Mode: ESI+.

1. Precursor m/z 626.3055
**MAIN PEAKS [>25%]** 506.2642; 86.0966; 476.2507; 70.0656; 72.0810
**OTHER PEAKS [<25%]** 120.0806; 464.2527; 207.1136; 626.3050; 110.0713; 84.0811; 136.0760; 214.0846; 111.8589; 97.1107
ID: Neutral losses: C6H10O5 to 464.2527. Fragments with one fitting formula: 136.0760 C8H10NO+, 120.0806 C8H10N+, 110.0713 C5H8N3+, 86.0966 C5H12N+, 84.0811 C5H10N+, 72.0810 C4H10N+, 70.0656 C4H8N+. Formula: undetermined. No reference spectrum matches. Retention 162 s.

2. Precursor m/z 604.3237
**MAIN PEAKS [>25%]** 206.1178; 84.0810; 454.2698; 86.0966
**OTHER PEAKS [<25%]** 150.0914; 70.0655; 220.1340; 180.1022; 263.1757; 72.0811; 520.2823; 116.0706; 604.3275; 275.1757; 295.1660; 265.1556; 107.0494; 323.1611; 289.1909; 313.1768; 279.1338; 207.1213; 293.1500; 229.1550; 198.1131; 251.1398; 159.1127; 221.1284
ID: Fragments with one fitting formula: 150.0914 C9H12NO+, 116.0706 C5H10NO2+, 107.0494 C7H7O+, 86.0966 C5H12N+, 84.0810 C5H10N+, 72.0811 C4H10N+, 70.0655 C4H8N+. Ranked ion formulas (unconfirmed): C31H46N3O9+ 0.18. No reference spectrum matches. Retention 163 s.

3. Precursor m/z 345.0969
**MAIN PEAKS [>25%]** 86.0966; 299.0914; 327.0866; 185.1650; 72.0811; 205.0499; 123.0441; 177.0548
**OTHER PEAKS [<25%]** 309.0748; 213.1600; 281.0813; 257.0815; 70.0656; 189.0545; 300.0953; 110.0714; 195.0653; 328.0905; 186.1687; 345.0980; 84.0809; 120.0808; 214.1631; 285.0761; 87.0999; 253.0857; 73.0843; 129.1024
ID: Neutral losses: H2O to 327.0866, CH2O2 to 299.0914, CH2O2 + H2O to 281.0813. Fragments with one fitting formula: 123.0441 C7H7O2+, 110.0714 C5H8N3+, 86.0966 C5H12N+, 84.0809 C5H10N+, 72.0811 C4H10N+, 70.0656 C4H8N+. Formula: undetermined. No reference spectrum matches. Retention 164 s.

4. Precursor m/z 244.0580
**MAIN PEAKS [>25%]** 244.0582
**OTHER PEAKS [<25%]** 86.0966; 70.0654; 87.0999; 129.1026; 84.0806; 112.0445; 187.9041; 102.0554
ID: The ion is C11H11NNaO4+. This ion alone may not settle the call. Retention 164 s.

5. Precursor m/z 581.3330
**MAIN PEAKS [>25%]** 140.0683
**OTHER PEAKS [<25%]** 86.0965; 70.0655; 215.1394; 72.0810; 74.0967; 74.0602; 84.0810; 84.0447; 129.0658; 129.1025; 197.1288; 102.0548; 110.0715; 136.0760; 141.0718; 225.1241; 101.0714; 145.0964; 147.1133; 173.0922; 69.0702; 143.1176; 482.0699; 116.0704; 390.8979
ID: Fragments with one fitting formula: 86.0965 C5H12N+, 74.0967 C4H12N+, 74.0602 C3H8NO+, 72.0810 C4H10N+, 70.0655 C4H8N+. Formula: undetermined. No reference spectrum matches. Retention 165 s.

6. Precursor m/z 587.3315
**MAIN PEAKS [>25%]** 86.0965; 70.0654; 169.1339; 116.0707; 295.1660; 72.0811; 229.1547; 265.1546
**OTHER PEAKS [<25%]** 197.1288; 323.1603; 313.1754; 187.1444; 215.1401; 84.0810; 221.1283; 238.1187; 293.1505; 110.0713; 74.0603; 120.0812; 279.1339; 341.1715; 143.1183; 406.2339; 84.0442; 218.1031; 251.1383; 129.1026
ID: Ion formula probably C27H47N4O10+. Class: Carboxylic acids and derivatives. Retention 165 s.
Fragment ions: 70.0654 C4H8N+; 72.0811 C4H10N+; 74.0603 C3H8NO+; 84.0442 C4H6NO+; 84.0810 C5H10N+; 86.0965 C5H12N+; 110.0713 C5H8N3+; 116.0707 C5H10NO2+; 120.0812 C8H10N+; 129.1026 C6H13N2O+; 143.1183 C7H15N2O+; 169.1339 C9H17N2O+; 187.1444 C9H19N2O2+; 197.1288 C10H17N2O2+; 215.1401 C10H19N2O3+; 218.1031 C9H16NO5+; 221.1283 C12H17N2O2+; 229.1547 C11H21N2O3+; 238.1187 C11H16N3O3+; 251.1383 C13H19N2O3+; 265.1546 C14H21N2O3+; 279.1339 C14H19N2O4+; 293.1505 C15H21N2O4+; 295.1660 C15H23N2O4+; 313.1754 C15H25N2O5+; 323.1603 C16H23N2O5+; 341.1715 C16H25N2O6+; 406.2339 C21H32N3O5+

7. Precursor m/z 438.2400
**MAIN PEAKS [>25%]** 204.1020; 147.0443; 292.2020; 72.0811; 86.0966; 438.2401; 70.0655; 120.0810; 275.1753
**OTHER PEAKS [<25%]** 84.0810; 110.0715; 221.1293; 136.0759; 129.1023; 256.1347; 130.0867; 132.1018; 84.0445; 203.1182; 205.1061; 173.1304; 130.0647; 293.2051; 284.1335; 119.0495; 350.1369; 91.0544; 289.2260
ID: Tentatively Dicoumaroyl Spermidine, O=C(C=Cc1ccc(O)cc1)NCCCCNCCCNC(=O)C=Cc1ccc(O)cc1 (C25H31N3O4, [M+H]+). Retention 165 s.
Fragment ions: 70.0655 C4H8N+; 72.0811 C4H10N+; 84.0445 C4H6NO+; 84.0810 C5H10N+; 86.0966 C5H12N+; 110.0715 C5H8N3+; 119.0495 C8H7O+; 120.0810 C8H10N+; 129.1023 C6H13N2O+; 130.0647 C9H8N+; 130.0867 C6H12NO2+; 132.1018 C6H14NO2+; 136.0759 C8H10NO+; 147.0443 C9H7O2+; 203.1182 C12H15N2O+; 204.1020 C12H14NO2+; 221.1293 C12H17N2O2+; 256.1347 C16H18NO2+; 275.1753 C16H23N2O2+; 292.2020 C16H26N3O2+; 438.2401 precursor
Chance of each structure for C25H31N3O4 [M+H]+: Dicoumaroyl Spermidine, O=C(C=Cc1ccc(O)cc1)NCCCCNCCCNC(=O)C=Cc1ccc(O)cc1: 65%; O=C1CC(c2ccc(O)cc2)NCCCN(C(=O)C=Cc2ccc(O)cc2)CCCCN1: 5%; NCCCNCCCCN(C(=O)C=Cc1ccc(O)cc1)C(=O)C=Cc1ccc(O)cc1: 3%; not listed: 27%

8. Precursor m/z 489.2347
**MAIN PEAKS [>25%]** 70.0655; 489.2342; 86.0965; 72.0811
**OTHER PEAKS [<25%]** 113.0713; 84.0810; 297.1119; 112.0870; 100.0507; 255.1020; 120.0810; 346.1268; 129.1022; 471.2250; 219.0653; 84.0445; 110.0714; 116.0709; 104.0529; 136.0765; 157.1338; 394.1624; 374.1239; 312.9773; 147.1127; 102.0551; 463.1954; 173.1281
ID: Neutral losses: H2O to 471.2250. Fragments with one fitting formula: 129.1022 C6H13N2O+, 120.0810 C8H10N+, 116.0709 C5H10NO2+, 113.0713 C5H9N2O+, 112.0870 C5H10N3+, 110.0714 C5H8N3+, 100.0507 C3H6N3O+, 86.0965 C5H12N+, 84.0810 C5H10N+, 84.0445 C4H6NO+, 72.0811 C4H10N+, 70.0655 C4H8N+. Ranked ion formulas (unconfirmed): C24H33N4O7+ 0.30. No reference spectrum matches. Retention 165 s.

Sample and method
Organism: Mus musculus
MS platform: Q Exactive
Sample: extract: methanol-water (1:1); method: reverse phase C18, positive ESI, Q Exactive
Data set: ABX 3D Mouse Plates 1-16
